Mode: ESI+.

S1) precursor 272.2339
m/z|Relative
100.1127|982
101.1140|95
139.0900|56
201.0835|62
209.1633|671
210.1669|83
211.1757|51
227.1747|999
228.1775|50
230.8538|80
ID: Precursor loses C2H7N to 227.1747. Small ions: 100.1127 C6H14N+. Tentative formulas, best first: C14H30N3O2+ (53% of fragment height). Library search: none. Observed at 1.3 min.

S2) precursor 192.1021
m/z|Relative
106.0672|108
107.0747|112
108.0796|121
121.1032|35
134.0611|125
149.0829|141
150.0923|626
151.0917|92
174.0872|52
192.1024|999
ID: Precursor loses C2H2O to 150.0923. The ion is C11H14NO2+. Likely class: Pyridines and derivatives. A better scan would help confirm this. Observed at 2.4 min.

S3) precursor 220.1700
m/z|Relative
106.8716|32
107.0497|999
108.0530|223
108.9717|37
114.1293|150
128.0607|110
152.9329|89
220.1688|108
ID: Small ions: 107.0497 C7H7O+. Tentative formulas, best first: C14H22NO+ (35% of fragment height). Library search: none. Observed at 3.1 min.

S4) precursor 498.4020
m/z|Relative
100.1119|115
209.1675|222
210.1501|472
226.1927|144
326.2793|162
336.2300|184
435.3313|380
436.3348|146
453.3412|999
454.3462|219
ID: Precursor loses C2H7N to 453.3412. Ion formula probably C25H56NO8+. This spectrum alone may not be enough to confirm it. Observed at 3.2 min.

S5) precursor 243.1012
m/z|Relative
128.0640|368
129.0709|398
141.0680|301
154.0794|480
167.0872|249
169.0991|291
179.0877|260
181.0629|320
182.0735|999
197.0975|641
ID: Likely formula C15H14O3 ([M+H]+, ion C15H15O3+). Some main peaks are unassigned, so the spectrum may be mixed. Observed at 3.2 min.

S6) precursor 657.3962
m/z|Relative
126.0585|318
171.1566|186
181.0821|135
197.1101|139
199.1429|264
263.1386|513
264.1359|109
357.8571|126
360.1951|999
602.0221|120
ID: Ion formula probably C34H53N6O7+. Observed at 3.6 min.
Structure candidates for C34H52N6O7 [M+H]+, most likely first: CC(C)C(N)C(=O)NC(C(=O)NC(C(=O)N1CCCC1C(=O)N1CCCC1C(=O)NC(Cc1ccccc1)C(=O)O)C(C)C)C(C)C (0.20); none of these (0.80)

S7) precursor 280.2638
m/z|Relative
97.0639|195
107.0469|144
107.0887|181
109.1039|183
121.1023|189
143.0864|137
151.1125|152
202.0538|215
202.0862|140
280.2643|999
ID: Ion formula probably C18H34NO+. A better scan would help confirm this. Some main peaks are unassigned, so the spectrum may be mixed. Observed at 4.1 min.

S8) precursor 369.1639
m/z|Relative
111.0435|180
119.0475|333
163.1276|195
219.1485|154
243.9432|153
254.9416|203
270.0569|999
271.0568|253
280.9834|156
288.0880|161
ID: Ion formula probably C20H26NaO5+. A better scan would help confirm this. Some main peaks are unassigned, so the spectrum may be mixed. Observed at 4.1 min.

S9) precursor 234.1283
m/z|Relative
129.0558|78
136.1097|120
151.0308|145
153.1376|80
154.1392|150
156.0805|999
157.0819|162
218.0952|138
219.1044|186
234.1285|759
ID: Precursor loses C6H6 to 156.0805. Likely formula C17H15N ([M+H]+, ion C17H16N+). Observed at 4.2 min.

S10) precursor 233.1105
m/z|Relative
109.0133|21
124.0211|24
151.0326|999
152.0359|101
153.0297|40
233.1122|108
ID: Likely N-Cyclohexyl-1,3-benzothiazol-2-amine, c1ccc2sc(NC3CCCCC3)nc2c1 (C13H16N2S, [M+H]+). Observed at 4.2 min.
Structure candidates for C13H16N2S [M+H]+, most likely first: N-Cyclohexyl-1,3-benzothiazol-2-amine, c1ccc2sc(NC3CCCCC3)nc2c1 (0.77); none of these (0.23)

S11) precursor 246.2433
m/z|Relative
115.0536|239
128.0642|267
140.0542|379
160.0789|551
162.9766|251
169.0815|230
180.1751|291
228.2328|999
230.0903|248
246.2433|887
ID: Precursor loses H2O to 228.2328. Ion formula probably C14H32NO2+. Observed at 4.3 min.

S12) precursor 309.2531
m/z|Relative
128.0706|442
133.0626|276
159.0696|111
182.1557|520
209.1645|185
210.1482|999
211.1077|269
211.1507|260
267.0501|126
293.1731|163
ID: Likely formula C18H32N2O2 ([M+H]+, ion C18H33N2O2+). Observed at 4.5 min.

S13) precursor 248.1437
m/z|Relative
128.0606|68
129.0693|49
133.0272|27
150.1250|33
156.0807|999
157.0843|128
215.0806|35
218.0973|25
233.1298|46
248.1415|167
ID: Likely formula C18H17N ([M+H]+, ion C18H18N+). A better scan would help confirm this. Observed at 4.6 min.

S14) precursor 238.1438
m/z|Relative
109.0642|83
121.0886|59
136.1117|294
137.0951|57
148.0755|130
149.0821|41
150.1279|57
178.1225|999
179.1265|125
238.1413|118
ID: Precursor loses C2H4O2 to 178.1225. Likely formula C13H19NO3 ([M+H]+, ion C13H20NO3+). Observed at 4.6 min.

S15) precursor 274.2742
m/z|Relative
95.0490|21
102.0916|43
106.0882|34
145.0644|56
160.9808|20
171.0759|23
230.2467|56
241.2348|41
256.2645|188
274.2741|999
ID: Precursor loses H2O to 256.2645. Likely formula C16H35NO2 ([M+H]+, ion C16H36NO2+). Observed at 4.9 min.
Structure candidates, most likely first: Lauryldiethanolamine, CCCCCCCCCCCCN(CCO)CCO as [M+H]+ (0.06); Palmitic acid, CCCCCCCCCCCCCCCC(=O)O as [M+NH4]+ (0.05); none of these (0.89)

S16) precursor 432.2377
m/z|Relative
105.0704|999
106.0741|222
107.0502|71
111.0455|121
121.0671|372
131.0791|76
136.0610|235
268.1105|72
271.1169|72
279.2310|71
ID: The ion is C24H34NO6+. A better scan would help confirm this. Observed at 5.0 min.

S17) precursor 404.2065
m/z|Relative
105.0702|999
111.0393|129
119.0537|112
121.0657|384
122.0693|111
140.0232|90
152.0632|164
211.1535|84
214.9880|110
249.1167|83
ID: Ion formula probably C22H30NO6+. Observed at 5.0 min.

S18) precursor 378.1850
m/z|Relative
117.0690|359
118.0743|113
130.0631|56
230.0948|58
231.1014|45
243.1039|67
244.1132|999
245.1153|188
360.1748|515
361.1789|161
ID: Precursor loses H2O to 360.1748. Ion formula probably C27H24NO+. Observed at 5.0 min.

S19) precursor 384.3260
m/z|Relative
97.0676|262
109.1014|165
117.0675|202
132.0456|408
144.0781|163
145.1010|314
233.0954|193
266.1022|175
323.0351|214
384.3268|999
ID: Ion formula probably C26H42NO+. Some main peaks are unassigned, so the spectrum may be mixed. Observed at 5.2 min.

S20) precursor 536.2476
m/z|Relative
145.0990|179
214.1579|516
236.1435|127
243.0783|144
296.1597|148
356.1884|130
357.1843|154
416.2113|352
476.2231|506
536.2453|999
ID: Precursor loses C2H4O2 to 476.2231. No formula scored well. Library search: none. Observed at 5.3 min.

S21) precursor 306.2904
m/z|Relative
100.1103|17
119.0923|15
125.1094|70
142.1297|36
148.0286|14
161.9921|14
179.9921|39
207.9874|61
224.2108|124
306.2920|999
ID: Likely 1,2,3-tricyclohexylguanidine, C1CCC(N=C(NC2CCCCC2)NC2CCCCC2)CC1 (C19H35N3, [M+H]+). Observed at 5.5 min.

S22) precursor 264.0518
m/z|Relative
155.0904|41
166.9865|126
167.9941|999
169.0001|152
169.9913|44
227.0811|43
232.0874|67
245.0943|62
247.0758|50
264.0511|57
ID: [M+H]+ of C13H13NOS2; best candidate, uncertain: 2-(1,3-benzothiazol-2-ylsulfanyl)cyclohexan-1-one, O=C1CCCCC1Sc1nc2ccccc2s1. A better scan would help confirm this. Observed at 5.6 min.
Structure candidates for C13H13NOS2 [M+H]+, most likely first: 2-(1,3-benzothiazol-2-ylsulfanyl)cyclohexan-1-one, O=C1CCCCC1Sc1nc2ccccc2s1 (0.52); none of these (0.48)

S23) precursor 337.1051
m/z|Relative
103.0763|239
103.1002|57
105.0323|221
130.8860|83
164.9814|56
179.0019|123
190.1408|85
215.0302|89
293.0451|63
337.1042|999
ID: The ion is C18H18NaO5+. This ion alone may not settle the call. Observed at 5.6 min.

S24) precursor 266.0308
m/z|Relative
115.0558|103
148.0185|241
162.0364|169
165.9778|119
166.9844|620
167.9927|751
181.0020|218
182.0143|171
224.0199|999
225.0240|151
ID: Precursor loses C2H2O to 224.0199. [M+H]+ of C12H11NO2S2; best candidate, uncertain: 3-(1,3-Benzothiazol-2-ylthio)pentane-2,4-dione, CC(=O)C(Sc1nc2ccccc2s1)C(C)=O. Observed at 5.7 min.
Structure candidates for C12H11NO2S2 [M+H]+, most likely first: 3-(1,3-Benzothiazol-2-ylthio)pentane-2,4-dione, CC(=O)C(Sc1nc2ccccc2s1)C(C)=O (0.70); none of these (0.30)

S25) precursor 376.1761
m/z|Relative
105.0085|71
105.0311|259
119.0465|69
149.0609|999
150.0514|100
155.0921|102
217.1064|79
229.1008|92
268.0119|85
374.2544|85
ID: The ion is C20H26NO6+. A better scan would help confirm this. Observed at 5.7 min.

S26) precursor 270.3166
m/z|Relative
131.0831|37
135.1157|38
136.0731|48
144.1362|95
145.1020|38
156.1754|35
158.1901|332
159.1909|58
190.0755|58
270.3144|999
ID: Ion formula probably C18H40N+. Observed at 5.8 min.

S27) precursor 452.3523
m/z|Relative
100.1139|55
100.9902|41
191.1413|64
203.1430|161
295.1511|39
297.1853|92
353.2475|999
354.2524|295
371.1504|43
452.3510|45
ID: Tentative formulas, best first: C30H46NO2+ (47% of fragment height). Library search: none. Observed at 5.8 min.

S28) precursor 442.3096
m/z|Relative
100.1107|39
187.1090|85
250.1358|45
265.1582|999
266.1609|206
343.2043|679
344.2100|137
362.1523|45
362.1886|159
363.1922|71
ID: Ion formula probably C31H40NO+. Observed at 6.0 min.

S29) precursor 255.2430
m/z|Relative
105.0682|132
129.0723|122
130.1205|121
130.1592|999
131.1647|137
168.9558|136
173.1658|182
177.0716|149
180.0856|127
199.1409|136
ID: Ion formula probably C15H31N2O+. Some main peaks are unassigned, so the spectrum may be mixed. Observed at 6.0 min.

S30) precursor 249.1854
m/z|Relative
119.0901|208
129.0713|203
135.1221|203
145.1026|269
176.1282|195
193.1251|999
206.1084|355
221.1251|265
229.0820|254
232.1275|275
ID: The ion is C16H25O2+. A better scan would help confirm this. Some main peaks are unassigned, so the spectrum may be mixed. Observed at 6.1 min.

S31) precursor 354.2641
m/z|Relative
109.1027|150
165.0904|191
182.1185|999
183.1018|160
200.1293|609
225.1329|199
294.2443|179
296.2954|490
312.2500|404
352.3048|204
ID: Precursor loses C2H4O2 to 294.2443. Likely formula C20H35NO4 ([M+H]+, ion C20H36NO4+). Observed at 6.1 min.

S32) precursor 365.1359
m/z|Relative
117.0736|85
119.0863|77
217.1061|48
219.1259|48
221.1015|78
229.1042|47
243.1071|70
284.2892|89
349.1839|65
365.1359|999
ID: Ion formula probably C20H22NaO5+. This ion alone may not settle the call. Observed at 6.3 min.

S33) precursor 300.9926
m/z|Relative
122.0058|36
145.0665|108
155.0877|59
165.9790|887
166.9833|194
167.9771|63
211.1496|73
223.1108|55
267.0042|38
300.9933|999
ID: Likely formula C14H8N2S3 ([M+H]+, ion C14H9N2S3+). Observed at 6.4 min.

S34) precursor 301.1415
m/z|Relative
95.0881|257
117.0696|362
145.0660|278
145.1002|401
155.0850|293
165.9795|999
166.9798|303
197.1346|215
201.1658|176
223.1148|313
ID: Precursor loses C6H10O4 to 155.0850. Ion formula probably C16H22NaO4+. This ion alone may not settle the call. Some main peaks are unassigned, so the spectrum may be mixed. Observed at 6.5 min.

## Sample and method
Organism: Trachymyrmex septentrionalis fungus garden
Instrument: maXis
Study design: Fungus gardens of the ant Trachymyrmex septentrionalis were extracted and profiled by LC-MS/MS for metabolomics. Samples are numbered fungus garden extracts with no explicit treatment groups, alongside methanol blanks and standard mixes.
This injection: method: C18 UHPLC, maXis Q-TOF ESI; extract: DCM:MeOH 2:1; material: fungus garden
Data set: 20180213 NSF FGA metadata MassIVE
